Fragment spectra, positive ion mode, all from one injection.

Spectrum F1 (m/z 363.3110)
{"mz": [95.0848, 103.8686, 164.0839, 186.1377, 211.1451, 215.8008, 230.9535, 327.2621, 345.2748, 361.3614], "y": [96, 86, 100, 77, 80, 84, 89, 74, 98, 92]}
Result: Ion formula C20H43O5+; adduct and structure open. A better scan would help confirm this. Observed at 10.1 min.

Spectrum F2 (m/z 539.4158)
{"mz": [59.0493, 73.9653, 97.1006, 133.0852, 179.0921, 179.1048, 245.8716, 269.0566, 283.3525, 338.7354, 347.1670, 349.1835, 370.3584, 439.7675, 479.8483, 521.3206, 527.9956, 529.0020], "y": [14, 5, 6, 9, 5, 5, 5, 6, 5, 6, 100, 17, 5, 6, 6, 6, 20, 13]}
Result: Ion formula C28H59O9+; adduct and structure open. A better scan would help confirm this. Observed at 9.8 min.

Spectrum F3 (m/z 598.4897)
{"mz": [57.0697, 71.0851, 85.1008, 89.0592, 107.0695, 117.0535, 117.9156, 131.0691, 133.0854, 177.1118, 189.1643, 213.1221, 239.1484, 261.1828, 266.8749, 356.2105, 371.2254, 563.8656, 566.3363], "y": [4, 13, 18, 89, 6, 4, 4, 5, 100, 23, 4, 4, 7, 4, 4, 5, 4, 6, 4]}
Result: [M+NH4]+ of C31H64O9; a weak lead is CCCCCCCCCCCCCCCOCCOCCOCCOCCOCCOCCOCCOCCO or something close to it. Likely class: Organooxygen compounds. Estimated probability 0.64. Observed at 10.9 min.
Candidates for C31H64O9 [M+NH4]+, with the chance of each: CCCCCCCCCCCCCCCOCCOCCOCCOCCOCCOCCOCCOCCO: 0.64 | not listed: 0.36
Peak formulas, by exact mass: 71.0851: C5H11+ | 85.1008: C6H13+ | 107.0695: C4H11O3+ | 117.0535: C5H9O3+ | 131.0691: C6H11O3+ | 239.1484: C10H23O6+

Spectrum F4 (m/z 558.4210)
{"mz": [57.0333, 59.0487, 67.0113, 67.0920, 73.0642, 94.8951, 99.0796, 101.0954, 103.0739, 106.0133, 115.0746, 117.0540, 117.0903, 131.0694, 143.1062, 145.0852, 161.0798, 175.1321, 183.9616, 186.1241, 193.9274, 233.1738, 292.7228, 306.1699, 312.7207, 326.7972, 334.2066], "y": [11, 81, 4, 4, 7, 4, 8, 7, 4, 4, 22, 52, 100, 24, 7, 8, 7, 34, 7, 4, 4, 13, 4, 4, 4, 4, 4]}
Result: [M+NH4]+ of C27H56O10, probably PPG (9), CC(O)COC(C)COC(C)COC(C)COC(C)COC(C)COC(C)COC(C)COC(C)CO. Likely class: Organooxygen compounds. Estimated probability 0.88. Observed at 7.9 min.
Candidates for C27H56O10 [M+NH4]+, with the chance of each: PPG (9), CC(O)COC(C)COC(C)COC(C)COC(C)COC(C)COC(C)COC(C)COC(C)CO: 0.88 | not listed: 0.12
Peak formulas, by exact mass: 57.0333: C3H5O+ | 59.0487: C3H7O+ | 73.0642: C4H9O+ | 99.0796: C6H11O+ | 101.0954: C6H13O+ | 115.0746: C6H11O2+ | 117.0540: C5H9O3+ | 117.0903: C6H13O2+ | 131.0694: C6H11O3+ | 143.1062: C8H15O2+ | 145.0852: C7H13O3+ | 161.0798: C7H13O4+ | 175.1321: C9H19O3+ | 233.1738: C12H25O4+

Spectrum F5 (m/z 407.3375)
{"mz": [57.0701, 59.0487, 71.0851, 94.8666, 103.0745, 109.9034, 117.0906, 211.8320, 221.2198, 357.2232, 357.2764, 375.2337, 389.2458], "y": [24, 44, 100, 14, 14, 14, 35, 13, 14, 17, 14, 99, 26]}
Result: C22H47O6+; most likely C22H46O6 as [M+H]+. No structure assigned. Estimated probability 0.72. Observed at 10.1 min.
Candidates for C22H46O6 [M+H]+, with the chance of each: CCCCCCCCCCCOCCOCCOCCOCCOCCOC: 0.12 | CCCCCCCOCCCOCCCOCCCOCCCOCCCO: 0.06 | CCCCCCCOC(C)COC(C)COC(C)COC(C)COC(C)CO: 0.06 | Laureth-5, CCCCCCCCCCCCOCCOCCOCCOCCOCCO: 0.05 | not listed: 0.71
Peak formulas, by exact mass: 57.0701: C4H9+ | 59.0487: C3H7O+ | 71.0851: C5H11+ | 103.0745: C5H11O2+ | 117.0906: C6H13O2+

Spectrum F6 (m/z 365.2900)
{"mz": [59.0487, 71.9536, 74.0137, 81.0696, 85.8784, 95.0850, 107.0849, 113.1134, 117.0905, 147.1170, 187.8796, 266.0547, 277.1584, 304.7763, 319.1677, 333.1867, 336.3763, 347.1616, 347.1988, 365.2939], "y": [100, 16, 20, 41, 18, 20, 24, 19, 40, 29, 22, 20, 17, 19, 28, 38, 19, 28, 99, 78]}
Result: Best ion formula, uncertain: C19H41O6+. A better scan would help confirm this. Observed at 8.7 min.

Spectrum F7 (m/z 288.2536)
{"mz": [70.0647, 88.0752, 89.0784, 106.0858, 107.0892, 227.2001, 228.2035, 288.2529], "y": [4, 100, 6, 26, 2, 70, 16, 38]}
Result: [M+H]+ of C16H33NO3; a weak lead is Lauryl diethanolamide, CCCCCCCCCCCC(=O)N(CCO)CCO or something close to it. Likely class: Fatty Acyls. Estimated probability 0.61. Observed at 8.4 min.
Candidates for C16H33NO3 [M+H]+, with the chance of each: Lauryl diethanolamide, CCCCCCCCCCCC(=O)N(CCO)CCO: 0.61 | 2-(2-hydroxyethylamino)ethyl dodecanoate, CCCCCCCCCCCC(=O)OCCNCCO: 0.06 | not listed: 0.33
Peak formulas, by exact mass: 70.0647: C4H8N+ | 88.0752: C4H10NO+ | 106.0858: C4H12NO2+ | 227.2001: C14H27O2+ | 288.2529: precursor

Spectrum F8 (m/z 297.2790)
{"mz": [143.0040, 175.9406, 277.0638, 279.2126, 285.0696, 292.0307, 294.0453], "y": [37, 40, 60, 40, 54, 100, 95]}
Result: Ion formula C19H37O2+; adduct and structure open. A better scan would help confirm this. Observed at 10.6 min.

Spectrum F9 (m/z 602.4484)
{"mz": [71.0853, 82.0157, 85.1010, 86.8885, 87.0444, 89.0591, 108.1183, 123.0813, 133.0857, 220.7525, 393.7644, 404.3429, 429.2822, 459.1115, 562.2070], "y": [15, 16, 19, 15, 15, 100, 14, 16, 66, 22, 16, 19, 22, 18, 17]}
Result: Best ion formula, uncertain: C29H64NO11+. Estimated probability 0.63. Observed at 9.0 min.
Peak formulas, by exact mass: 71.0853: C5H11+ | 85.1010: C6H13+ | 87.0444: C4H7O2+ | 89.0591: C4H9O2+ | 133.0857: C6H13O3+

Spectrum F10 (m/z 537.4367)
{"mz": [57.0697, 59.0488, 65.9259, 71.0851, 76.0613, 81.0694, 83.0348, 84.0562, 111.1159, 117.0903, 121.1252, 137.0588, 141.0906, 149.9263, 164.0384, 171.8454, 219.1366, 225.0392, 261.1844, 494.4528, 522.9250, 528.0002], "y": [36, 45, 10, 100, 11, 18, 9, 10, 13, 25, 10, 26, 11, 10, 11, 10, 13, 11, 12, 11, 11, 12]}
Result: C29H61O8+; most likely C29H60O8 as [M+H]+. No structure assigned. Likely class: Organooxygen compounds. A better scan would help confirm this. Estimated probability 0.78. Observed at 10.8 min.
Candidates for C29H60O8 [M+H]+, with the chance of each: CCCCCCCCOCC(C)OCC(C)OCC(C)OCC(C)OCC(C)OCC(C)OCC(C)O (in silico): 0.10 | not listed: 0.90
Peak formulas, by exact mass: 57.0697: C4H9+ | 59.0488: C3H7O+ | 71.0851: C5H11+ | 81.0694: C6H9+ | 111.1159: C8H15+ | 117.0903: C6H13O2+ | 137.0588: C8H9O2+ | 141.0906: C8H13O2+ | 219.1366: C14H19O2+ | 261.1844: C17H25O2+

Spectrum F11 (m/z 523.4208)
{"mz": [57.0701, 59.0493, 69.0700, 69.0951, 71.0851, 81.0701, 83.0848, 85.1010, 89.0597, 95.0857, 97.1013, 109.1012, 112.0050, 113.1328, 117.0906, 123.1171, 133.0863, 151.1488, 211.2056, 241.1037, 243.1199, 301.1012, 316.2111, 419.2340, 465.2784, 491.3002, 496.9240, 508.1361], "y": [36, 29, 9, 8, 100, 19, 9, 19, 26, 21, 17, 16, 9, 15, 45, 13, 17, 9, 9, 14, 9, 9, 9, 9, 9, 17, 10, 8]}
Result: Best ion formula, uncertain: C28H59O8+. Likely class: Organooxygen compounds. Estimated probability 0.73. Observed at 10.5 min.
Peak formulas, by exact mass: 57.0701: C4H9+ | 59.0493: C3H7O+ | 69.0700: C5H9+ | 71.0851: C5H11+ | 81.0701: C6H9+ | 83.0848: C6H11+ | 85.1010: C6H13+ | 95.0857: C7H11+ | 97.1013: C7H13+ | 109.1012: C8H13+ | 113.1328: C8H17+ | 117.0906: C6H13O2+ | 123.1171: C9H15+ | 211.2056: C14H27O+

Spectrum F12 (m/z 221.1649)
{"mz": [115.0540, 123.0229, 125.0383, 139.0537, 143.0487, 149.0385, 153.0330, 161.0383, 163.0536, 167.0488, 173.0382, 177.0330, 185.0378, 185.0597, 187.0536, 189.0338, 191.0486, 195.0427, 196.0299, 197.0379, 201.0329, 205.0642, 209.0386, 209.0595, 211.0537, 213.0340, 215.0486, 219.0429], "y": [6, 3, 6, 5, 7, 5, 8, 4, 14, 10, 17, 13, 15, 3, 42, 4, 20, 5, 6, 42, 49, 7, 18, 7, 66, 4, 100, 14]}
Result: Ion formula C13H21N2O+; adduct and structure open. A better scan would help confirm this. Observed at 7.9 min.

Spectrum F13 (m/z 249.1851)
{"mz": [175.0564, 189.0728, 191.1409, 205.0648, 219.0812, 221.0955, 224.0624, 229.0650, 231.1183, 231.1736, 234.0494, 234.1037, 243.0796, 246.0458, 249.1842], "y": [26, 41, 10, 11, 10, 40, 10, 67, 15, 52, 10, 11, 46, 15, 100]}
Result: Ion formula C16H25O2+; adduct and structure open. A better scan would help confirm this. Observed at 8.0 min.

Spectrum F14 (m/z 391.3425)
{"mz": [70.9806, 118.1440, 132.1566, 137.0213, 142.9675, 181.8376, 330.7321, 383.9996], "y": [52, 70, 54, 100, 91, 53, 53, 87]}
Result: Ion formula C22H47O5+; adduct and structure open. A better scan would help confirm this. Observed at 10.7 min.

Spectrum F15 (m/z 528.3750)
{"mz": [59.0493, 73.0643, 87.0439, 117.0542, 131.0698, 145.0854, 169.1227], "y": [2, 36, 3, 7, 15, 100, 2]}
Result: C25H54NO10+; most likely C25H50O10 as [M+NH4]+. No structure assigned. Estimated probability 0.82. Observed at 8.4 min.
Peak formulas, by exact mass: 73.0643: C4H9O+ | 117.0542: C5H9O3+ | 131.0698: C6H11O3+ | 145.0854: C7H13O3+

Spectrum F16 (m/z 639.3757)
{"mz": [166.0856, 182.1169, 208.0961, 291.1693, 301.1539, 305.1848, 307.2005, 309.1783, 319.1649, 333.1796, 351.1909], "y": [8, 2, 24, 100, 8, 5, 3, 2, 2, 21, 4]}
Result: Formula candidates: C35H51N4O7+, score 0.17. Observed at 8.3 min.

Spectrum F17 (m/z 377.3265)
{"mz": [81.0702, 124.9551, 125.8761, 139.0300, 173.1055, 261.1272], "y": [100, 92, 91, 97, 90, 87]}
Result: Best ion formula, uncertain: C21H45O5+. A better scan would help confirm this. Observed at 10.4 min.

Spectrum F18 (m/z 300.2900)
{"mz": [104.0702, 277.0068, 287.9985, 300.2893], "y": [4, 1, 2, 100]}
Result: C18H38NO2+; most likely C18H37NO2 as [M+H]+. No structure assigned. Estimated probability 0.79. Observed at 8.9 min.
Peak formulas, by exact mass: 104.0702: C4H10NO2+ | 300.2893: precursor

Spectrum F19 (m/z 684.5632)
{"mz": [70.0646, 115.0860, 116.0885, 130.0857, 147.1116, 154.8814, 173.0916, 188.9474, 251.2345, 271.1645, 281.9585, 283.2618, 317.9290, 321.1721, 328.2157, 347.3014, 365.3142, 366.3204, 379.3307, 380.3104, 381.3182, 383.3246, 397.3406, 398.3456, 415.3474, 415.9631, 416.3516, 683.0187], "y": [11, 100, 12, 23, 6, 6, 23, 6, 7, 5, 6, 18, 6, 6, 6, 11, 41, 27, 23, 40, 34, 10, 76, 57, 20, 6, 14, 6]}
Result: Ion formula C36H78NO10+; adduct and structure open. A better scan would help confirm this. Observed at 11.0 min.

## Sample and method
Source given for the study: environmental samples
Acquired on: LTQ Orbitrap Elite
Run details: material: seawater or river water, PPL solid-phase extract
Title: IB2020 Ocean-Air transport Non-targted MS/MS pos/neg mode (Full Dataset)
